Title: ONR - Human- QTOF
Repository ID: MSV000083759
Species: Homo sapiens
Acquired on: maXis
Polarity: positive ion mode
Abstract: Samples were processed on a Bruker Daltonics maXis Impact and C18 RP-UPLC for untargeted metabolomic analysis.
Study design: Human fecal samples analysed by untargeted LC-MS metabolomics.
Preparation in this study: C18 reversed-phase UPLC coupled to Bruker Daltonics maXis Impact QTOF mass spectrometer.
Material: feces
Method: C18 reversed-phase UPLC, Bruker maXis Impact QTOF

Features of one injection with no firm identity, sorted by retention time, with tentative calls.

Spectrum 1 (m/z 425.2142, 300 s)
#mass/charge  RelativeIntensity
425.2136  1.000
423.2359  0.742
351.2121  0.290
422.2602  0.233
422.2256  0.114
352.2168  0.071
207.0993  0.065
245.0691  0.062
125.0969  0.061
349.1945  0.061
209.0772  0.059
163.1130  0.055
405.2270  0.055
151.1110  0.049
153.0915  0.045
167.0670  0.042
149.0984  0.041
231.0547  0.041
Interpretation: Best ion formula, uncertain: C20H34NaO8+.

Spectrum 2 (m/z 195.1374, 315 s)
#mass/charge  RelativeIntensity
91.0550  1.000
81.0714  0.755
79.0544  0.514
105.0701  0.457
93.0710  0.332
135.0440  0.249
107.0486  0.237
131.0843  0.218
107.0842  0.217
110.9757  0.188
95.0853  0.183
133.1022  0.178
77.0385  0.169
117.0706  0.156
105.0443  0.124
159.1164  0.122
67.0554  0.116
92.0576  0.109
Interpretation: Losses from the precursor: 2 H2O to 159.1164. Low-mass fragments fit 105.0701 C8H9+, 95.0853 C7H11+, 79.0544 C6H7+, 77.0385 C6H5+.

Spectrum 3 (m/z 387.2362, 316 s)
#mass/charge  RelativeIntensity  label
125.0957  1.000  C8H13O+
245.0692  0.764
97.1015  0.750  C7H13+
227.0580  0.601
171.1006  0.514  C9H15O3+
107.0857  0.417  C8H11+
263.0787  0.406
153.0907  0.288  C9H13O2+
189.1121  0.257  C9H17O4+
301.0968  0.255
369.1933  0.252
81.0699  0.226  C6H9+
83.0872  0.189
135.0822  0.173
135.1175  0.165  C10H15+
109.1019  0.164  C8H13+
209.0464  0.162
283.0840  0.162
Interpretation: Best ion formula, uncertain: C20H35O7+. A better scan would help confirm this. Estimated probability 0.79.

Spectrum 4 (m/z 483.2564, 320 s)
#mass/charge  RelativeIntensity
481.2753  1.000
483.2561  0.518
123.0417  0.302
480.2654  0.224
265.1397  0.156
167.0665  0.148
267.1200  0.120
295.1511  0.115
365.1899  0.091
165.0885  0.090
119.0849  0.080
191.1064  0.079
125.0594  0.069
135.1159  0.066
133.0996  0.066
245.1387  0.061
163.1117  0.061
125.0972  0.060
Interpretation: Low-mass fragments fit 163.1117 C11H15O+, 125.0594 C7H9O2+, 119.0849 C9H11+.

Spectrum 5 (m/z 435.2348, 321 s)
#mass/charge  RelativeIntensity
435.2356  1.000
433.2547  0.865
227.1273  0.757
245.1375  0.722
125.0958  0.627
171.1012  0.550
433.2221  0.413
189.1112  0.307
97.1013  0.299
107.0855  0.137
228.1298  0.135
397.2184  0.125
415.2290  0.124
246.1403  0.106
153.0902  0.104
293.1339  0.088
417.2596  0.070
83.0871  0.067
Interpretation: Losses from the precursor: HF to 415.2290. Low-mass fragments fit 125.0958 C8H13O+, 107.0855 C8H11+, 97.1013 C7H13+.

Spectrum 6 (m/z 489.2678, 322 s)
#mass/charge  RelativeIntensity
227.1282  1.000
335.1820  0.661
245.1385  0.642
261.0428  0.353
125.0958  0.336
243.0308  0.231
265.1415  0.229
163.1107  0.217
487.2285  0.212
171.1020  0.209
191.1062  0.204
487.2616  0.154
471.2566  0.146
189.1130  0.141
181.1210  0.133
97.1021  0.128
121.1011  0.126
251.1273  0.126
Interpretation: Possibly a dimer of the ion at 245.1385. Losses from the precursor: H2O to 471.2566. Low-mass fragments fit 171.1020 C9H15O3+, 125.0958 C8H13O+, 121.1011 C9H13+.

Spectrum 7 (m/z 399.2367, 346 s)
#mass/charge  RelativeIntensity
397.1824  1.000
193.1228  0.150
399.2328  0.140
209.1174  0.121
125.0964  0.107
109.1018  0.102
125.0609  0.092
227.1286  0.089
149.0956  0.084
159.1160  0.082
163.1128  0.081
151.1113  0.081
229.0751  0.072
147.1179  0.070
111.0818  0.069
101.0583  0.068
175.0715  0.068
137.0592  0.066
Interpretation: Low-mass fragments fit 125.0964 C8H13O+, 109.1018 C8H13+.

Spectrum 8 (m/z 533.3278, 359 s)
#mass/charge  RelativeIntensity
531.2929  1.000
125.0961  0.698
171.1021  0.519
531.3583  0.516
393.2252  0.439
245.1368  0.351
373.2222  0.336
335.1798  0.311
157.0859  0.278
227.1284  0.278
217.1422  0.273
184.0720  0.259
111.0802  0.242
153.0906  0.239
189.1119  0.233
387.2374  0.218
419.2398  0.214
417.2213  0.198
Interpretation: Low-mass fragments fit 171.1021 C9H15O3+, 157.0859 C8H13O3+, 125.0961 C8H13O+, 111.0802 C7H11O+.

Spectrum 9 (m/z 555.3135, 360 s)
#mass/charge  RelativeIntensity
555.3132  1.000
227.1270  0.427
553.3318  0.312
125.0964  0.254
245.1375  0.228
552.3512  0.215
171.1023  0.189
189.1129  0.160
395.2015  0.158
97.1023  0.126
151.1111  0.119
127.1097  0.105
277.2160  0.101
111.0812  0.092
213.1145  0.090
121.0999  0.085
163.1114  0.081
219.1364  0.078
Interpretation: Low-mass fragments fit 163.1114 C11H15O+, 125.0964 C8H13O+.

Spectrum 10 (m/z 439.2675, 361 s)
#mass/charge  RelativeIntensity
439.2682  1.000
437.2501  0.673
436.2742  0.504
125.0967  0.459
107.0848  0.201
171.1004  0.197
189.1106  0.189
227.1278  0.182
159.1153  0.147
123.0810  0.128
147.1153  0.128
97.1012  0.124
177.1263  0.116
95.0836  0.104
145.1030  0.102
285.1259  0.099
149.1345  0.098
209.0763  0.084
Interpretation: Low-mass fragments fit 125.0967 C8H13O+, 123.0810 C8H11O+, 107.0848 C8H11+, 97.1012 C7H13+.

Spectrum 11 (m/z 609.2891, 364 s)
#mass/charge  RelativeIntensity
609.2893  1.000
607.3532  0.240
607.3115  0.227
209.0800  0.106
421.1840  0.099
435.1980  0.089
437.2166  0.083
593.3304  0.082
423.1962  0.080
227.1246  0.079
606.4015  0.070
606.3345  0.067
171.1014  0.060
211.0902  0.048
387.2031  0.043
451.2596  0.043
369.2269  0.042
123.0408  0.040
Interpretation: Low-mass fragments fit 171.1014 C9H15O3+.

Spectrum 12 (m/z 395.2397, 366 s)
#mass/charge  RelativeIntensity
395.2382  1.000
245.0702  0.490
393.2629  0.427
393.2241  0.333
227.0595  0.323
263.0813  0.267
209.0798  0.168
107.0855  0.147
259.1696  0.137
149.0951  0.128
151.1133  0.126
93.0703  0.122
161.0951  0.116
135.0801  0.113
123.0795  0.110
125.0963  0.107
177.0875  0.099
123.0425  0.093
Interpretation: Low-mass fragments fit 125.0963 C8H13O+, 107.0855 C8H11+, 93.0703 C7H9+.

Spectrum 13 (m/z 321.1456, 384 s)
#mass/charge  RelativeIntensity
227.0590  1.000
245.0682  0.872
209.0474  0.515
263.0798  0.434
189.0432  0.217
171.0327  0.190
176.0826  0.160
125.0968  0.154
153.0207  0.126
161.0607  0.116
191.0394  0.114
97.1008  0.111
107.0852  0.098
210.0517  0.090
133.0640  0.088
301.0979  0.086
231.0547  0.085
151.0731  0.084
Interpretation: Low-mass fragments fit 107.0852 C8H11+, 97.1008 C7H13+.

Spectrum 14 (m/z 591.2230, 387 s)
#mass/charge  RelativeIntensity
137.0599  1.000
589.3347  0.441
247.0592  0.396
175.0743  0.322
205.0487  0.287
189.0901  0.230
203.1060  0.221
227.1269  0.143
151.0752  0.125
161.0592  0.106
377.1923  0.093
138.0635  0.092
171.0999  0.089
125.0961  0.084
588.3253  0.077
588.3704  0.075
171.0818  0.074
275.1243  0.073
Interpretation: Low-mass fragments fit 137.0599 C8H9O2+, 125.0961 C8H13O+.

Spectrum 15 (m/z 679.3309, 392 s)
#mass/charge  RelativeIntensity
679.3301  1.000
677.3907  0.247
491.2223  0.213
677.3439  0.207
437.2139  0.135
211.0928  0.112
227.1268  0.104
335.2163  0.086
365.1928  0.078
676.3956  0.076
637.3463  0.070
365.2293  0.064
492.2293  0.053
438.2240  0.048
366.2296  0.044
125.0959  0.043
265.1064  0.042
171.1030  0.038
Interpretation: Low-mass fragments fit 125.0959 C8H13O+.

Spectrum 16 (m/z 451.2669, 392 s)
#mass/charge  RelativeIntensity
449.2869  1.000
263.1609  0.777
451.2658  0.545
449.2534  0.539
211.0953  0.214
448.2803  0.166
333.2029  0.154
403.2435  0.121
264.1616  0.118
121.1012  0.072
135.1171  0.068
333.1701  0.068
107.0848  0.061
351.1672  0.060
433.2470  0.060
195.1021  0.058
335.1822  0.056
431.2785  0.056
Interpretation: Low-mass fragments fit 135.1171 C10H15+, 121.1012 C9H13+, 107.0848 C8H11+.

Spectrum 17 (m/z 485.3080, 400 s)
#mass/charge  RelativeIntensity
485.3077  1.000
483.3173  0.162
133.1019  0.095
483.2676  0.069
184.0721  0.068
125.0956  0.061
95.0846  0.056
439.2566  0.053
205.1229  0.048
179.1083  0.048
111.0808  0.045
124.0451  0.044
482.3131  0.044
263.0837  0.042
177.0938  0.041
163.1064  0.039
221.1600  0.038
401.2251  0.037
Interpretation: Low-mass fragments fit 111.0808 C7H11O+.

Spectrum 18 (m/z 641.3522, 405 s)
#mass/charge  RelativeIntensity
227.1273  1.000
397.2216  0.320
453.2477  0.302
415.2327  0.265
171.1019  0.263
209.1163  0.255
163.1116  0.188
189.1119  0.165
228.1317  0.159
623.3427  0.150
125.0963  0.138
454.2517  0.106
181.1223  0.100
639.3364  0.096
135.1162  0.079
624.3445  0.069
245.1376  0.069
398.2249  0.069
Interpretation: Losses from the precursor: H2O to 623.3427. Low-mass fragments fit 171.1019 C9H15O3+, 163.1116 C11H15O+, 135.1162 C10H15+, 125.0963 C8H13O+.

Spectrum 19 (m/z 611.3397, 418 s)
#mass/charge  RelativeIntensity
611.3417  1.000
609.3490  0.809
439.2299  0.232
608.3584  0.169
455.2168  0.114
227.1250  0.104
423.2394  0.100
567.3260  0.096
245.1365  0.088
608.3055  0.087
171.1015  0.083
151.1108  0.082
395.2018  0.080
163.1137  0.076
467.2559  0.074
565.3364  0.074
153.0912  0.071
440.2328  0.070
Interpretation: Low-mass fragments fit 171.1015 C9H15O3+, 153.0912 C9H13O2+.

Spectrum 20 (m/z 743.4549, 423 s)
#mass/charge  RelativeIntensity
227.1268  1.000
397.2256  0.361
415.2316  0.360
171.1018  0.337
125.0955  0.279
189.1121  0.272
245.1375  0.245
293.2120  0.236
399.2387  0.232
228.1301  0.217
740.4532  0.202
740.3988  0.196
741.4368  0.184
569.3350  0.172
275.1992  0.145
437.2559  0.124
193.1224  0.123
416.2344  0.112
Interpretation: Low-mass fragments fit 171.1018 C9H15O3+.

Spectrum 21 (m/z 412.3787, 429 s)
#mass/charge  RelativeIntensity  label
312.2889  1.000  C19H38NO2+
255.2324  0.720  C16H31O2+
412.3769  0.437  C25H50NO3+ (precursor)
313.2932  0.207
272.2588  0.170  C16H34NO2+
102.0910  0.153  C5H12NO+
256.2343  0.119
95.0875  0.047
133.0996  0.045
161.1319  0.042  C12H17+
Interpretation: Ion C25H50NO3+, likely [M+H]+ of C25H49NO3; structure open. Estimated probability 0.90.
Structure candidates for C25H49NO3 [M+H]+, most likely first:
- CCCCCCCCCCCCCC(=O)OCCN1C(C)(C)CC(O)CC1(C)C (in silico), p=20%
- other, p=80%

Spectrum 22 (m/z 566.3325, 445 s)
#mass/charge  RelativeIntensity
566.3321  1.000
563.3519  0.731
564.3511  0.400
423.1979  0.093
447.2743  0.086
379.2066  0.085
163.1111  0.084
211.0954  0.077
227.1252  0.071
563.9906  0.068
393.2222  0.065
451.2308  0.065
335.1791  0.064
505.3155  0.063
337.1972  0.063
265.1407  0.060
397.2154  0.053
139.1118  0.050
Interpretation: Low-mass fragments fit 139.1118 C9H15O+.

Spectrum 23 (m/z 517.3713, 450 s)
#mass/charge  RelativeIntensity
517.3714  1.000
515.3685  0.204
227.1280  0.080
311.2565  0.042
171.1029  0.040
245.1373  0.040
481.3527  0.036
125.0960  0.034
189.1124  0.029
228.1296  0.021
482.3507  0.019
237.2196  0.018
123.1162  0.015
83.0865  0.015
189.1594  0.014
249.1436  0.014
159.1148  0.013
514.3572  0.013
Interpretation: Low-mass fragments fit 125.0960 C8H13O+, 123.1162 C9H15+.

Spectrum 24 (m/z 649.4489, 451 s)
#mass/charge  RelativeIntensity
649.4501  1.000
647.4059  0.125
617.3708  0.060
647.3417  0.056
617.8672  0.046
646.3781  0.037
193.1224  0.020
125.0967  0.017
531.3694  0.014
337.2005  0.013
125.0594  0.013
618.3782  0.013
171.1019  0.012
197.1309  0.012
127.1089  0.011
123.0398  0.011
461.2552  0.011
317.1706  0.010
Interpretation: Low-mass fragments fit 171.1019 C9H15O3+, 125.0594 C7H9O2+.

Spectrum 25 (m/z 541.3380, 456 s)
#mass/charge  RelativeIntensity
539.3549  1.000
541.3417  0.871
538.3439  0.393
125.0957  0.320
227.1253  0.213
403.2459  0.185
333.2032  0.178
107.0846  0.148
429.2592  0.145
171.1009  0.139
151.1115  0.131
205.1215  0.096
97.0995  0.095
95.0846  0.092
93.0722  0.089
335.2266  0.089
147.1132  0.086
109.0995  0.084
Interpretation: Low-mass fragments fit 151.1115 C10H15O+, 147.1132 C6H15N2O2+.
